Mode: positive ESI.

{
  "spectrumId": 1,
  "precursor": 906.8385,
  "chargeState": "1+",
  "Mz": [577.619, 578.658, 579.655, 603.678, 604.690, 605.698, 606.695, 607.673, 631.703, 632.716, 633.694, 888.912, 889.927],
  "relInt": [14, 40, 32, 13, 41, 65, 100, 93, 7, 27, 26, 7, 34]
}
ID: Ion formula probably C57H110NO6+. The selected precursor is its M+2 isotope peak. (p = 0.75). Eluted at 71.8 min.

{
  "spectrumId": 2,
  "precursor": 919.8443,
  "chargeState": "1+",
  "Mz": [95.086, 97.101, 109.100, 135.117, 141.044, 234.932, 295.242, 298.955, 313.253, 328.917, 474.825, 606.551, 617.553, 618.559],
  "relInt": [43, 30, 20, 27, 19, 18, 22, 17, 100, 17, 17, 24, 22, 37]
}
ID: Fragments with one fitting formula: 141.044 C9H5N2+, 135.117 C10H15+, 97.101 C7H13+, 95.086 C7H11+. No confident formula. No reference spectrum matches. Eluted at 71.8 min.

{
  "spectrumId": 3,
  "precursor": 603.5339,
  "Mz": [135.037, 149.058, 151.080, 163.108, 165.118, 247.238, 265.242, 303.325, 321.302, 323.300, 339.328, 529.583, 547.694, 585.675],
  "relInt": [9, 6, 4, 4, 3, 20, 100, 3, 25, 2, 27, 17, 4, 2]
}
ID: Ion formula probably C39H71O4+. Eluted at 71.9 min.

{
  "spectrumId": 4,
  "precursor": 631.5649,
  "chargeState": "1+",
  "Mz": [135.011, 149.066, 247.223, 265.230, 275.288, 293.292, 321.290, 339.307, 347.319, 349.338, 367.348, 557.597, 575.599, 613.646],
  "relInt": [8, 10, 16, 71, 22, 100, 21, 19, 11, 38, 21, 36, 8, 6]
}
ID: Ion formula probably C41H75O4+. This scan alone may not settle the call. Eluted at 72.0 min.

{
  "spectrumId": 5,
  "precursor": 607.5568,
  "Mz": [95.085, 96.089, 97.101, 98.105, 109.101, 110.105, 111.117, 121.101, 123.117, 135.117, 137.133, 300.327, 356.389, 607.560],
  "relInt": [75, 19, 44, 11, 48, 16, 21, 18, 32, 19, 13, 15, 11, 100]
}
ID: Fragments with one fitting formula: 137.133 C10H17+, 135.117 C10H15+, 123.117 C9H15+, 121.101 C9H13+, 111.117 C8H15+, 109.101 C8H13+, 97.101 C7H13+, 95.085 C7H11+. Candidate ion formulas, none certain: C41H71N2O+ (score 0.11, explains 72%). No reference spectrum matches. Eluted at 72.0 min.

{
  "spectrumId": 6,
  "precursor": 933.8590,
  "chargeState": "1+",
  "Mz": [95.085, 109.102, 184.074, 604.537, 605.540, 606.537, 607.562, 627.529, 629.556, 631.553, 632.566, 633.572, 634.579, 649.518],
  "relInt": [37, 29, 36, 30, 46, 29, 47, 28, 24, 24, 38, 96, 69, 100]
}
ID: Fragments with one fitting formula: 109.102 C8H13+, 95.085 C7H11+. No confident formula. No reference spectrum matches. Eluted at 72.0 min.

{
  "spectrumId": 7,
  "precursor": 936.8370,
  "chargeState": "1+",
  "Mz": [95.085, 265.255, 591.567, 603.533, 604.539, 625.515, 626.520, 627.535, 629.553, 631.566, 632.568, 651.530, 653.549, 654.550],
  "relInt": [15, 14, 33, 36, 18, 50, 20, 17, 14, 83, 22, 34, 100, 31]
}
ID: Ion formula probably C61H110NO5+. Eluted at 72.0 min.
Assigned peaks: 95.085: C7H11+; 603.533: C39H71O4+; 627.535: C41H71O4+; 629.553: C41H73O4+; 631.566: C41H75O4+; 653.549: C43H73O4+

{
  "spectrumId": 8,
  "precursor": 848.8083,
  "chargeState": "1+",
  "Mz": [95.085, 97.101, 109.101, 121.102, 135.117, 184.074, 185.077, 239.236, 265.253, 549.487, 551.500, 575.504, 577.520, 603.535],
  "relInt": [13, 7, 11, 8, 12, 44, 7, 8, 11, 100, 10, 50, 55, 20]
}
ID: Fragments with one fitting formula: 135.117 C10H15+, 121.102 C9H13+, 109.101 C8H13+, 97.101 C7H13+, 95.085 C7H11+. No confident formula. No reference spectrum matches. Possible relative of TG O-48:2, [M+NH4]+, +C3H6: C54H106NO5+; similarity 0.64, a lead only. Eluted at 72.1 min.

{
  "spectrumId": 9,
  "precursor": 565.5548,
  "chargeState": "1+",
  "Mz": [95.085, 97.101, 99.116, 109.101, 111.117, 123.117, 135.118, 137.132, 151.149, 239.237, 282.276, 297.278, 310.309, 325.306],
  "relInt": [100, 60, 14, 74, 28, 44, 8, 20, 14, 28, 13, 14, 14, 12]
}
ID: Candidate ion formulas, none certain: C37H73O3+ (score 0.86, explains 77%). Top candidate: [M+H]+ of C37H72O3. If C37H73O3+: assigned ions: 297.278 C19H37O2+, 239.237 C16H31O+, 151.149 C11H19+, 137.132 C10H17+, 123.117 C9H15+, 111.117 C8H15+, 109.101 C8H13+, 99.116 C7H15+, 97.101 C7H13+, 95.085 C7H11+. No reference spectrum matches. Eluted at 72.1 min.

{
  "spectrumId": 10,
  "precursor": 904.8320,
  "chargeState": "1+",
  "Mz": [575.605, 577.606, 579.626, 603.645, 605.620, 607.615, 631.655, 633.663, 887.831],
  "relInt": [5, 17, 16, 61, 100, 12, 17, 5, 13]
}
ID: Ion formula probably C57H110NO6+. This scan alone may not settle the call. Eluted at 72.2 min.

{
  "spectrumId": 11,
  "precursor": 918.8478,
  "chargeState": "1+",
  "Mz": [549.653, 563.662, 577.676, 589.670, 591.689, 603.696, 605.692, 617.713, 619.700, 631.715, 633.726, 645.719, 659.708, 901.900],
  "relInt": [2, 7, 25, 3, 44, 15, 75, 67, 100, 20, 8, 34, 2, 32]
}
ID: Composition C58H112NO6+; not identified further. This scan alone may not settle the call. Eluted at 72.2 min.

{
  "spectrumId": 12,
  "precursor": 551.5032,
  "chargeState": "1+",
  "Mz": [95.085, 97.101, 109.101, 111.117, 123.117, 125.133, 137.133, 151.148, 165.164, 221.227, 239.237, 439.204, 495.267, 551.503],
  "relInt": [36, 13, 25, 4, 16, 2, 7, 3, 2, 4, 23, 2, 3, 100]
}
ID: Composition C35H67O4+; not identified further. Likely class: Glycerolipids. (p = 1.00). Eluted at 72.2 min.
Assigned peaks: 95.085: C7H11+; 97.101: C7H13+; 109.101: C8H13+; 111.117: C8H15+; 123.117: C9H15+; 125.133: C9H17+; 137.133: C10H17+; 151.148: C11H19+; 165.164: C12H21+; 221.227: C16H29+; 239.237: C16H31O+; 551.503: C35H67O4+ precursor

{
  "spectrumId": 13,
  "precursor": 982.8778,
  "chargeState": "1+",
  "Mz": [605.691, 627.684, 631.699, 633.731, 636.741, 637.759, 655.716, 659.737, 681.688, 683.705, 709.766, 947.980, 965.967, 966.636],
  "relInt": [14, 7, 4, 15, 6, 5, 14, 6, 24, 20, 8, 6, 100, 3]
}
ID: Ion formula probably C63H116NO6+. Much of the strong signal is not assigned to this ion. Eluted at 72.2 min.

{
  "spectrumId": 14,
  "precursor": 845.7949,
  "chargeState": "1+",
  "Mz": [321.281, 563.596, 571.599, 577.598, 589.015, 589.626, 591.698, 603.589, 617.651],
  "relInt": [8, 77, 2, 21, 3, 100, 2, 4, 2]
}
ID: Ion formula probably C55H105O5+. Another ion of the same compound would help confirm this. (p = 0.62). Eluted at 72.4 min.
Assigned peaks: 589.626: C41H81O+

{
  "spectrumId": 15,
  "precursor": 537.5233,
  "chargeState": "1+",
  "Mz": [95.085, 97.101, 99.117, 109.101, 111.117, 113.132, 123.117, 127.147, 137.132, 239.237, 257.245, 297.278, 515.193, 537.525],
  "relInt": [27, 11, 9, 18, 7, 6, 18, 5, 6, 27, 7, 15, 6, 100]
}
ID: Ion formula probably C35H69O3+. (p = 0.70). Eluted at 72.4 min.
Assigned peaks: 95.085: C7H11+; 97.101: C7H13+; 99.117: C7H15+; 109.101: C8H13+; 111.117: C8H15+; 113.132: C8H17+; 123.117: C9H15+; 137.132: C10H17+; 239.237: C16H31O+; 297.278: C19H37O2+; 537.525: C35H69O3+ precursor

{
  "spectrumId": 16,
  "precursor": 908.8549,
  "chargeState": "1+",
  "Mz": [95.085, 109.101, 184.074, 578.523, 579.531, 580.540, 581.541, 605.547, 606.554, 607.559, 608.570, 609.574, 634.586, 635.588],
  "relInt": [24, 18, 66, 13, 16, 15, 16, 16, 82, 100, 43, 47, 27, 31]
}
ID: Fragments with one fitting formula: 109.101 C8H13+, 95.085 C7H11+. No confident formula. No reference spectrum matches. Eluted at 72.5 min.

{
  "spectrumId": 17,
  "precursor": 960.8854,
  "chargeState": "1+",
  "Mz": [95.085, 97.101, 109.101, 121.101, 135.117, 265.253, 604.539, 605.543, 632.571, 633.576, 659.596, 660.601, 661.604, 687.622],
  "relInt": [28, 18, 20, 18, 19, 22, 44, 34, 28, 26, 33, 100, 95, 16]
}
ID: Composition C61H116NO6+; not identified further. The selected precursor is its M+2 isotope peak. Eluted at 72.5 min.

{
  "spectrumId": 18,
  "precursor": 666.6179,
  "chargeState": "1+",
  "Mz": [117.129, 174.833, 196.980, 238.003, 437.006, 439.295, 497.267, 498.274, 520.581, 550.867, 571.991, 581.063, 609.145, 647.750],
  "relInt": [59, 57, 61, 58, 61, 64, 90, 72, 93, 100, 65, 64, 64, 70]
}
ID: Composition C45H80NO2+; not identified further. This scan alone may not settle the call. Eluted at 72.6 min.

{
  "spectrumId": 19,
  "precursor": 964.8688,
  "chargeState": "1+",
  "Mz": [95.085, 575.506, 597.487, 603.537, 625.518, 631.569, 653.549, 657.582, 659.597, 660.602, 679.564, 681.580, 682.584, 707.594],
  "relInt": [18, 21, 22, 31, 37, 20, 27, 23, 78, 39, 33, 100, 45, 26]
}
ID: Ion formula probably C63H114NO5+. This scan alone may not settle the call. (p = 0.73). Eluted at 72.6 min.
Assigned peaks: 95.085: C7H11+; 597.487: C39H65O4+; 625.518: C41H69O4+; 653.549: C43H73O4+; 657.582: C43H77O4+; 659.597: C43H79O4+; 679.564: C45H75O4+; 681.580: C45H77O4+

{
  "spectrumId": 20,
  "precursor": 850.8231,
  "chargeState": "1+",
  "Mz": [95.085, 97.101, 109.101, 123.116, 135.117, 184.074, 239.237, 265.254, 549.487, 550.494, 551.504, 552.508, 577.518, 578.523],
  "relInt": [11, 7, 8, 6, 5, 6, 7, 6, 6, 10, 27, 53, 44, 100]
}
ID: Ion formula probably C54H108NO5+. Eluted at 72.7 min.

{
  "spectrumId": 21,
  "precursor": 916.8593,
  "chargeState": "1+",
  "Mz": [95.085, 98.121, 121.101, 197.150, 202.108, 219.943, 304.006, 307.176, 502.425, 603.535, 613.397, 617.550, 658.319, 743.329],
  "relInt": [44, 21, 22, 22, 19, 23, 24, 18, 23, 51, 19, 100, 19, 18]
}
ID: Ion formula probably C59H112NO5+. The selected precursor is its M+2 isotope peak. (p = 0.71). Eluted at 72.8 min.

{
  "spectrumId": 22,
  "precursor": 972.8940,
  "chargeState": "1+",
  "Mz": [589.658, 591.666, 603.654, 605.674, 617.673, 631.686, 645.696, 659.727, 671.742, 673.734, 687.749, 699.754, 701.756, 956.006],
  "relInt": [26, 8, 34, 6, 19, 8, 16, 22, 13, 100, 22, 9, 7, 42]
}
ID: Ion formula probably C62H118NO6+. Eluted at 72.8 min.

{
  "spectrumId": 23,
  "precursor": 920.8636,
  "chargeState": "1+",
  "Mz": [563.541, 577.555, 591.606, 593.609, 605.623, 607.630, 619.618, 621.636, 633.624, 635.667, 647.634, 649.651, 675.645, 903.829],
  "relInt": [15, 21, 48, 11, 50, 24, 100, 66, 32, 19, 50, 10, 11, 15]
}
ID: Ion formula probably C58H114NO6+. Eluted at 72.9 min.

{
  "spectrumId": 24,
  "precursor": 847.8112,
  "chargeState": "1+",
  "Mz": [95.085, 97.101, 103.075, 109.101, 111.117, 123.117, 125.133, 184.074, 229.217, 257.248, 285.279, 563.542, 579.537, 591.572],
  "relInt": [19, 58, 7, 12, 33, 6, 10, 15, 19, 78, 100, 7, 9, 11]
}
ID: Ion formula probably C55H107O5+. Eluted at 73.0 min.
Assigned peaks: 95.085: C7H11+; 97.101: C7H13+; 103.075: C5H11O2+; 109.101: C8H13+; 111.117: C8H15+; 123.117: C9H15+; 125.133: C9H17+; 184.074: C9H12O4+•; 229.217: C14H29O2+; 257.248: C16H33O2+; 285.279: C18H37O2+; 563.542: C37H71O3+; 579.537: C37H71O4+; 591.572: C39H75O3+

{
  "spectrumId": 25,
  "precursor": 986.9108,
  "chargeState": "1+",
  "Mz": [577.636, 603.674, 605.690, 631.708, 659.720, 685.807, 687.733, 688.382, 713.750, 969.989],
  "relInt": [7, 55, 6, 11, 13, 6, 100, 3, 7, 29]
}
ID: Composition C63H120NO6+; not identified further. This scan alone may not settle the call. Eluted at 73.0 min.

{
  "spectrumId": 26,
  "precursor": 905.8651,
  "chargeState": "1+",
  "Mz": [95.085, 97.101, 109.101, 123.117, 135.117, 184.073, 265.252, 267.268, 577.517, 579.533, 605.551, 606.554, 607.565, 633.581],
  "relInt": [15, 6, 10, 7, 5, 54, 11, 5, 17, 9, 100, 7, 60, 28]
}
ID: Fragments with one fitting formula: 135.117 C10H15+, 123.117 C9H15+, 109.101 C8H13+, 97.101 C7H13+, 95.085 C7H11+. No confident formula. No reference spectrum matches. Eluted at 73.0 min.

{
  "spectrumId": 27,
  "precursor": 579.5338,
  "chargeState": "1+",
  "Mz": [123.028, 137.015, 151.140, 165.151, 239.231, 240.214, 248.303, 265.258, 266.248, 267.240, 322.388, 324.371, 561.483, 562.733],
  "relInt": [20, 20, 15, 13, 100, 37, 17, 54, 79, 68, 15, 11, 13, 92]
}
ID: Composition C37H71O4+; not identified further. This scan alone may not settle the call. Eluted at 73.0 min.

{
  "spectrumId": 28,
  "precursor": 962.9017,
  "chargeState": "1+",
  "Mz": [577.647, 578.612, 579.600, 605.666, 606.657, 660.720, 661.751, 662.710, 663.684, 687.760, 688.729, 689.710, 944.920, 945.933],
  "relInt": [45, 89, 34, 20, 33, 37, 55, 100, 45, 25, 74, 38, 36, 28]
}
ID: Composition C61H118NO6+; not identified further. The selected precursor is its M+2 isotope peak. Eluted at 73.1 min.

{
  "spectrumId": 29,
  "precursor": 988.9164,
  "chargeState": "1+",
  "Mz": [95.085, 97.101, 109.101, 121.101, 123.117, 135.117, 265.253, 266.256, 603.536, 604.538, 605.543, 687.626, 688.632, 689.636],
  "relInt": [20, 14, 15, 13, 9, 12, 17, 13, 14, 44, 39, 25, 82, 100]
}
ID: Ion formula probably C63H120NO6+. The selected precursor is its M+2 isotope peak. Eluted at 73.1 min.

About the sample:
Species: Homo sapiens
Mass spectrometer: LTQ Orbitrap Velos
Run details: material: Calu-3 2B4 cells; method: lipidomics, positive mode; time: 0 hours; treatment: MERS-CoV delta16 mutant infection
Study: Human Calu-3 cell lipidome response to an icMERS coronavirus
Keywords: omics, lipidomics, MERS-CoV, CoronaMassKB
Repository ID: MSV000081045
